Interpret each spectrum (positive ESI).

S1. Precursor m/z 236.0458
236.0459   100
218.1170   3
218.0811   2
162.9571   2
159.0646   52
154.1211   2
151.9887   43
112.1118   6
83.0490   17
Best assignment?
Low-mass fragments fit 159.0646 C7H11O4+, 83.0490 C5H7O+. Eluted at 104 s.

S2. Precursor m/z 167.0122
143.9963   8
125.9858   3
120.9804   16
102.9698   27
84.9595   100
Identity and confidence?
Reads as inorganic or metal-containing ion. Eluted at 102 s.

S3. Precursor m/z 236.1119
218.1164   2
218.0804   2
159.0647   100 [C7H11O4+ loss of C2H7NO2]
151.9886   73
136.9773   2
117.0540   5 [C5H9O3+ loss of C4H9NO3]
112.1118   7
83.0490   26 [C5H7O+ loss of C4H11NO5]
What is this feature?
[M+NH4]+ of C9H14O6; a weak lead is triacetin, CC(=O)OCC(COC(C)=O)OC(C)=O or something close to it. Eluted at 105 s.
Ranked candidates for C9H14O6 [M+NH4]+: triacetin, CC(=O)OCC(COC(C)=O)OC(C)=O: 0.44; dimethyl 3-acetyloxypentanedioate, COC(=O)CC(CC(=O)OC)OC(C)=O: 0.03; other: 0.53

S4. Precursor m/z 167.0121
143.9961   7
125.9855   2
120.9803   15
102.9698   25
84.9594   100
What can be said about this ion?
Reads as inorganic or metal-containing ion. Eluted at 113 s.

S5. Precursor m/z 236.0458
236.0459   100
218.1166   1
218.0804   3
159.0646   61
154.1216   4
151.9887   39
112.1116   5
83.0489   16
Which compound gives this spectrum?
Low-mass fragments fit 159.0646 C7H11O4+, 83.0489 C5H7O+. Eluted at 99 s.

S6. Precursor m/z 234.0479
234.0481   100 [C9H17BrNO+ (precursor)]
216.1583   1
216.1211   1
216.1019   1
210.9493   1
160.9588   1
154.1221   3 [C9H16NO+ loss of HBr]
149.9907   42 [C4H9BrN+ loss of C5H8O]
132.9647   1
112.1116   4 [C7H14N+ loss of C2H3BrO]
84.9595   1
83.0489   20 [C5H7O+ loss of C4H10BrN]
Best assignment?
C9H17BrNO+; most likely C9H16BrNO as [M+H]+. No structure assigned. Eluted at 110 s.

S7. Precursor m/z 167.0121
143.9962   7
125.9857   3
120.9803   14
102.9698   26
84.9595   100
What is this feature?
Reads as inorganic or metal-containing ion. Eluted at 97 s.

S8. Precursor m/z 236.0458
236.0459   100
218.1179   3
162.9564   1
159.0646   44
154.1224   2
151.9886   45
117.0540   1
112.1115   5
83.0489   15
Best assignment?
Low-mass fragments fit 159.0646 C7H11O4+, 83.0489 C5H7O+. Eluted at 110 s.

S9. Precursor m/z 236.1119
218.1173   3
218.0805   3
190.0854   3
162.9572   3
159.0646   100 [C7H11O4+ loss of C2H7NO2]
154.1218   7
151.9886   91
117.0539   3
112.1115   12
83.0490   40 [C5H7O+ loss of C4H11NO5]
Which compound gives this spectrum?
[M+NH4]+ of C9H14O6; a weak lead is triacetin, CC(=O)OCC(COC(C)=O)OC(C)=O or something close to it. Eluted at 111 s.
Ranked candidates for C9H14O6 [M+NH4]+: triacetin, CC(=O)OCC(COC(C)=O)OC(C)=O: 0.48; 1,1-diacetyloxypropan-2-yl acetate, CC(=O)OC(C)C(OC(C)=O)OC(C)=O: 0.31; 3,3-diacetyloxypropyl acetate, CC(=O)OCCC(OC(C)=O)OC(C)=O: 0.04; other: 0.17

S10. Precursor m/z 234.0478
234.0480   100 [C9H17BrNO+ (precursor)]
216.1595   1
216.1217   1
202.1067   1
172.0754   1
160.9593   1
154.1218   3 [C9H16NO+ loss of HBr]
149.9907   39 [C4H9BrN+ loss of C5H8O]
144.0806   1
132.1009   1
116.1066   1
112.1115   5 [C7H14N+ loss of C2H3BrO]
98.0595   1
88.0753   1
84.0808   1
83.0489   16 [C5H7O+ loss of C4H10BrN]
Which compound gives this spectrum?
C9H17BrNO+; most likely C9H16BrNO as [M+H]+. No structure assigned. Eluted at 105 s.

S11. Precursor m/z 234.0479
234.0480   100 [C9H17BrNO+ (precursor)]
216.1580   1
216.1390   1
216.1012   2
216.0627   1
210.9496   1
204.8418   1
202.1062   2
184.1329   2
170.0804   1
160.9587   1
156.1002   1
154.1222   1
149.9907   44 [C4H9BrN+ loss of C5H8O]
116.1066   6 [C6H14NO+ loss of C3H3Br]
112.1116   4 [C7H14N+ loss of C2H3BrO]
107.0727   3
102.0909   1
98.0592   1
88.0755   1
84.0803   2
83.0489   18 [C5H7O+ loss of C4H10BrN]
Which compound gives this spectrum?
C9H17BrNO+; most likely C9H16BrNO as [M+H]+. No structure assigned. Eluted at 99 s.

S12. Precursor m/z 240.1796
222.1473   3
222.0753   2
195.1218   100 [C8H19O5+ loss of C2H7N]
180.0643   2
177.1113   7 [C8H17O4+ loss of C2H9NO]
151.0960   6 [C6H15O4+ (*OCCOCCOCCO)]
133.0852   26
107.0698   3
89.0594   42 [C4H9O2+ loss of C6H17NO3]
Identity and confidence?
Likely 3,6,9,12-Tetraoxatetradecan-1-ol, CCOCCOCCOCCOCCO (C10H22O5, [M+NH4]+). Eluted at 94 s.
Ranked candidates for C10H22O5 [M+NH4]+: 3,6,9,12-Tetraoxatetradecan-1-ol, CCOCCOCCOCCOCCO: 0.72; other: 0.28

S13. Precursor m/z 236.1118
218.1172   5
190.0854   2
180.0645   3
162.9566   3
159.0646   100 [C7H11O4+ loss of C2H7NO2]
154.1220   3
151.9888   66
112.1114   6
83.0489   26 [C5H7O+ loss of C4H11NO5]
Identity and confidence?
[M+NH4]+ of C9H14O6; a weak lead is triacetin, CC(=O)OCC(COC(C)=O)OC(C)=O or something close to it. Eluted at 93 s.
Ranked candidates for C9H14O6 [M+NH4]+: triacetin, CC(=O)OCC(COC(C)=O)OC(C)=O: 0.44; other: 0.56

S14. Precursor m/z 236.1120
162.9566   3
159.0646   100 [C7H11O4+ loss of C2H7NO2]
154.1218   6
151.9886   62
112.1116   7
83.0489   24 [C5H7O+ loss of C4H11NO5]
Which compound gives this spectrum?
[M+NH4]+ of C9H14O6; a weak lead is triacetin, CC(=O)OCC(COC(C)=O)OC(C)=O or something close to it. Eluted at 100 s.
Ranked candidates for C9H14O6 [M+NH4]+: triacetin, CC(=O)OCC(COC(C)=O)OC(C)=O: 0.48; 1,1-diacetyloxypropan-2-yl acetate, CC(=O)OC(C)C(OC(C)=O)OC(C)=O: 0.31; 3,3-diacetyloxypropyl acetate, CC(=O)OCCC(OC(C)=O)OC(C)=O: 0.04; other: 0.17

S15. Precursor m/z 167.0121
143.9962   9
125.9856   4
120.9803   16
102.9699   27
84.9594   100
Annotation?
Reads as inorganic or metal-containing ion. Eluted at 107 s.

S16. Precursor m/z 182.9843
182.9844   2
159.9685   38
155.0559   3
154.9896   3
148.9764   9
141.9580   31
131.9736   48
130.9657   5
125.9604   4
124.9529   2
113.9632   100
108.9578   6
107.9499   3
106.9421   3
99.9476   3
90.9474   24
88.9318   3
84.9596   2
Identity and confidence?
Reads as inorganic or metal-containing ion. Eluted at 95 s.

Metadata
Source given for the study: environmental samples
MS platform: Q Exactive
Setting: Amazon rain-forest soil
Extract: solid phase extraction (PPL), methanol
Material: soil dissolved organic matter
Method: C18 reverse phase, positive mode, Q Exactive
Dataset: Soil DOM
Keywords: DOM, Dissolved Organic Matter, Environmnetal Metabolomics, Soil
